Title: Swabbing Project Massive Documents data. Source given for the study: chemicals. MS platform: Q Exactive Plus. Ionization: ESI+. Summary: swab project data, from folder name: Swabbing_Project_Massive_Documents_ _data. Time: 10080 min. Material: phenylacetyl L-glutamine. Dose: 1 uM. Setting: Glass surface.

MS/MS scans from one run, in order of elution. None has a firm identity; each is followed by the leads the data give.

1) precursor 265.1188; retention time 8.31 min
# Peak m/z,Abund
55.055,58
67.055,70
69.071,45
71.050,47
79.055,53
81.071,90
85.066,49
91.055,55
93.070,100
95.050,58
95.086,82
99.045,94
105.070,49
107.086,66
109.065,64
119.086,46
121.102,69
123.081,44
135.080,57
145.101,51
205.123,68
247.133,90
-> Likely Phenylacetylglutamine, NC(=O)CCC(NC(=O)Cc1ccccc1)C(=O)O (C13H16N2O4, [M+H]+). Likely class: Carboxylic acids and derivatives. A better scan would help confirm this.
Annotated peaks: 145.101 C11H13+ | 135.080 C9H11O+ | 123.081 C8H11O+ | 119.086 C9H11+ | 109.065 C7H9O+ | 107.086 C8H11+ | 105.070 C8H9+ | 99.045 C5H7O2+ | 95.086 C7H11+ | 95.050 C6H7O+ | 93.070 C7H9+ | 91.055 C7H7+ benzyl/tropylium | 85.066 C5H9O+ | 81.071 C6H9+ | 79.055 C6H7+ | 71.050 C4H7O+ | 69.071 C5H9+ | 67.055 C5H7+ | 55.055 C4H7+
Chance of each structure for C13H16N2O4 [M+H]+: Phenylacetylglutamine, NC(=O)CCC(NC(=O)Cc1ccccc1)C(=O)O (0.75) | other (0.25)

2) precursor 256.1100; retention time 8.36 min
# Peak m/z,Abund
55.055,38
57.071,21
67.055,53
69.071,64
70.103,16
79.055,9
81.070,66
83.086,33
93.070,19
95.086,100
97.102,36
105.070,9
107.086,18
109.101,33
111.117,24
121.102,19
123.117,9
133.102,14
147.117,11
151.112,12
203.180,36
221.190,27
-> Ion formula probably C13H19ClNO2+. A better scan would help confirm this.
Annotated peaks: 151.112 C10H15O+ | 147.117 C11H15+ | 133.102 C10H13+ | 123.117 C9H15+ | 111.117 C8H15+ | 109.101 C8H13+ | 107.086 C8H11+ | 105.070 C8H9+ | 97.102 C7H13+ | 95.086 C7H11+ | 93.070 C7H9+ | 83.086 C6H11+ | 81.070 C6H9+ | 79.055 C6H7+ | 69.071 C5H9+ | 67.055 C5H7+ | 57.071 C4H9+ | 55.055 C4H7+

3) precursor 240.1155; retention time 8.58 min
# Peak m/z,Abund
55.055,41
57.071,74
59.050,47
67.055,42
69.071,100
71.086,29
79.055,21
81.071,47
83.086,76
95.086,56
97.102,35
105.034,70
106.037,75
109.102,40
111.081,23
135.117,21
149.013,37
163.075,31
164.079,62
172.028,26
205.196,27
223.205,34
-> Ion formula probably C13H19ClNO+. A better scan would help confirm this.
Annotated peaks: 135.117 C10H15+ | 111.081 C7H11O+ | 109.102 C8H13+ | 105.034 C7H5O+ | 97.102 C7H13+ | 95.086 C7H11+ | 83.086 C6H11+ | 81.071 C6H9+ | 79.055 C6H7+ | 71.086 C5H11+ | 69.071 C5H9+ | 67.055 C5H7+ | 59.050 C3H7O+ | 57.071 C4H9+ | 55.055 C4H7+
